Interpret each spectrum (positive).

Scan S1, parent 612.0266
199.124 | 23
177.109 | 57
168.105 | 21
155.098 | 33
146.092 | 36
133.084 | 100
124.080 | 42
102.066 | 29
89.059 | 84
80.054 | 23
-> Low-mass fragments fit 89.059 C4H9O2+. It comes off at 262 s.

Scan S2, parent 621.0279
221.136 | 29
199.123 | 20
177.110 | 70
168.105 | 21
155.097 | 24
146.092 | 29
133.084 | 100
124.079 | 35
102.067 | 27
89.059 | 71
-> Low-mass fragments fit 89.059 C4H9O2+. It comes off at 261 s.

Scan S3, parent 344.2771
327.269 | 14
326.266 | 13
324.292 | 9
306.280 | 39
294.295 | 10
265.266 | 30
264.270 | 100 C18H34N+
253.273 | 13
252.267 | 18 C17H34N+
76.041 | 12 C2H6NO2+
-> Ion formula probably C19H38NO4+. This scan alone may not settle the call. It comes off at 376 s.

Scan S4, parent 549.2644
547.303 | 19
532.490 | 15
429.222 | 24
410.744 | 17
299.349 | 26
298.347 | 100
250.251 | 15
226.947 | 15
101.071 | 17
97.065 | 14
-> Low-mass fragments fit 101.071 C4H9N2O+. It comes off at 572 s.

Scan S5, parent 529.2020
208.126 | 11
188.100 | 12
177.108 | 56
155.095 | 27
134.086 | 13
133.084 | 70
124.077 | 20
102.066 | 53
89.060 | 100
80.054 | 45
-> Low-mass fragments fit 124.077 C7H10NO+, 89.060 C4H9O2+. It comes off at 263 s.

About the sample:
Species: Homo sapiens
Instrument: impact
Sample: extract: ethanol-water (9:1); method: C18 reverse phase, ESI positive, Maxis Impact HD; time: day 18; clinical group: healthy; material: feces
Study: Malawi Legume Study
